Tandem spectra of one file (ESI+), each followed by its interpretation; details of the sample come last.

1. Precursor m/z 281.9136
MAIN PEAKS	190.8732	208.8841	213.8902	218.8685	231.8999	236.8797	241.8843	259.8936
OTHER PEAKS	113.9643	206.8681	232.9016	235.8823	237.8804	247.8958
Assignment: Reads as inorganic or metal-containing ion. Retention time: 9.0 min.

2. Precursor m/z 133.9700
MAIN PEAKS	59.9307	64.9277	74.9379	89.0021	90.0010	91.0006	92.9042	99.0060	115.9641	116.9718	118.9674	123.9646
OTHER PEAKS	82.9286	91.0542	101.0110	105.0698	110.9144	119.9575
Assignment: No confident match or formula. Retention time: 7.6 min.

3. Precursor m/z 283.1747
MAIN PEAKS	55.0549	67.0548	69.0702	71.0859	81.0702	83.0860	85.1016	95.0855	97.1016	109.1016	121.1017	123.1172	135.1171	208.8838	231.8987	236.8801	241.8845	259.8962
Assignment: [M+H]+ of C12H26O7, probably Hexaethylene glycol, OCCOCCOCCOCCOCCOCCO. Class: Organooxygen compounds. This scan alone may not settle the call. Retention time: 7.4 min.
Assigned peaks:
  55.0549 C4H7+
  67.0548 C5H7+
  69.0702 C5H9+
  71.0859 C5H11+
  81.0702 C6H9+
  83.0860 C6H11+
  85.1016 C6H13+
  95.0855 C7H11+
  97.1016 C7H13+
  109.1016 C8H13+
  121.1017 C9H13+
  123.1172 C9H15+
  135.1171 C10H15+
Structure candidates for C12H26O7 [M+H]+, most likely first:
  Hexaethylene glycol, OCCOCCOCCOCCOCCOCCO, p=78%
  something else, p=22%

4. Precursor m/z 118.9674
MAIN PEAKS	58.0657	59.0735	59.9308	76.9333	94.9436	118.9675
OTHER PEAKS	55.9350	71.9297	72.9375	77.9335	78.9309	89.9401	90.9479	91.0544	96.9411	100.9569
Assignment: Reads as inorganic or metal-containing ion. Retention time: 5.0 min.

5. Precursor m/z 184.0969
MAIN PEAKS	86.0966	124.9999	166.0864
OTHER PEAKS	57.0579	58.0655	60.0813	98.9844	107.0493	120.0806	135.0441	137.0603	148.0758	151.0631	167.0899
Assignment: [M+H]+ of C9H13NO3, probably Epinephrine, CNCC(O)c1ccc(O)c(O)c1. Class: Phenols. Retention time: 0.3 min.
Assigned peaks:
  60.0813 C3H10N+
  86.0966 C5H12N+
  107.0493 C7H7O+
  135.0441 C8H7O2+
  148.0758 C9H10NO+
  166.0864 C9H12NO2+
Structure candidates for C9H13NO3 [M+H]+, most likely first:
  Epinephrine, CNCC(O)c1ccc(O)c(O)c1, p=85%
  something else, p=15%

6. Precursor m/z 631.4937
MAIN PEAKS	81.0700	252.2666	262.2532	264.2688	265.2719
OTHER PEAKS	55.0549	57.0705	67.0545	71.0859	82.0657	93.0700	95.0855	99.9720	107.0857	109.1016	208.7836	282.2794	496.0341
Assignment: Low-mass fragments fit 109.1016 C8H13+, 107.0857 C8H11+, 95.0855 C7H11+, 93.0700 C7H9+, 82.0657 C5H8N+, 81.0700 C6H9+, 71.0859 C5H11+, 67.0545 C5H7+, 57.0705 C4H9+, 55.0549 C4H7+. Retention time: 9.2 min.

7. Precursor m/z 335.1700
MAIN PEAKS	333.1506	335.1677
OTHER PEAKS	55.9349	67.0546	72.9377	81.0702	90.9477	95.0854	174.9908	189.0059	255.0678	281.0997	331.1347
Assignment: Low-mass fragments fit 95.0854 C7H11+, 81.0702 C6H9+, 67.0546 C5H7+. Retention time: 7.9 min.

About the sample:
Sample origin: Mus musculus
Instrument: Q Exactive
Method: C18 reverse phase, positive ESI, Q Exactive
Material: adrenal gland
Sex: female
Extract: methanol-water (1:1)
Title: ABX 3D Mouse Plates 17-21
Keywords: Antibiotics, mouse models
